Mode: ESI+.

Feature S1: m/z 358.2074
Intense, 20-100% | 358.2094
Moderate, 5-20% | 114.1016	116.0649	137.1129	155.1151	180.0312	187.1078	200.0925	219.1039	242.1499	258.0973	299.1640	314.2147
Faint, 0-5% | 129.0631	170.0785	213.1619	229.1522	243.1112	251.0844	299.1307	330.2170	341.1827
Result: Tentatively CC(C)CC(NC(=O)C1OC1C(=O)O)C(=O)NCCCCNC(=N)N or a related isomer (C15H27N5O5, [M+H]+). Retention 132 s.

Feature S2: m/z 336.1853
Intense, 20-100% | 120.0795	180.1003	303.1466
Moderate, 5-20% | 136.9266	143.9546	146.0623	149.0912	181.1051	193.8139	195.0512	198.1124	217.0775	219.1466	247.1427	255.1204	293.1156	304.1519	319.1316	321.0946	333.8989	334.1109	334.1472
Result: Low-mass fragments fit 149.0912 C5H13N2O3+. Retention 136 s.

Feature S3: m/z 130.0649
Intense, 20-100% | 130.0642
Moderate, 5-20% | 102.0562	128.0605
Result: Ion formula probably C9H8N+. May be an in-source fragment. Retention 185 s.

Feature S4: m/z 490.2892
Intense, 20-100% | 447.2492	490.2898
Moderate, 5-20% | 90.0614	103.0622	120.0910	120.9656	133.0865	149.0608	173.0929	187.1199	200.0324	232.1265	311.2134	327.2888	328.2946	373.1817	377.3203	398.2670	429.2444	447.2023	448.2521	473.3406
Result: Ion formula probably C22H46NNaO7P+. Retention 366 s.

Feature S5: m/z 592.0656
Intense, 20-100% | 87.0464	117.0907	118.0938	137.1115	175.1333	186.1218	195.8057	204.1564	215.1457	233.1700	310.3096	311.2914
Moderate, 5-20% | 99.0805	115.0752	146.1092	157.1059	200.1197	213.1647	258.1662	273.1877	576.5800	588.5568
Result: Low-mass fragments fit 99.0805 C6H11O+. Retention 554 s.

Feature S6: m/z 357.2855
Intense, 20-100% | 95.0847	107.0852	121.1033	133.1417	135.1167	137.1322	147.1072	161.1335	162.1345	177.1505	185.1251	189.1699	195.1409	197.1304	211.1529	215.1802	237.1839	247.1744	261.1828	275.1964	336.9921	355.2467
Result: Low-mass fragments fit 137.1322 C10H17+, 135.1167 C10H15+, 107.0852 C8H11+, 95.0847 C7H11+. Candidate ion formulas, none certain: C18H37N4O3+, score 0.10. Retention 582 s.

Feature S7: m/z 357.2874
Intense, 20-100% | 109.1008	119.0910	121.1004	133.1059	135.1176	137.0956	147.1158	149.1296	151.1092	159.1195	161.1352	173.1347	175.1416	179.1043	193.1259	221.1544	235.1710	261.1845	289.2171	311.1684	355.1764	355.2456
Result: Low-mass fragments fit 147.1158 C11H15+, 135.1176 C10H15+, 121.1004 C9H13+, 109.1008 C8H13+. Retention 620 s.

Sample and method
Species: Homo sapiens
Acquired on: maXis
Preparation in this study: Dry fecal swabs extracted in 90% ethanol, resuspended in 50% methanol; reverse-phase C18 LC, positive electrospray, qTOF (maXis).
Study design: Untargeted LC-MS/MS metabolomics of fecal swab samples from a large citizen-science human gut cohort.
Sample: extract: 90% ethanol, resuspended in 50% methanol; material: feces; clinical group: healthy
Title: AmericanGut3K dataset
MassIVE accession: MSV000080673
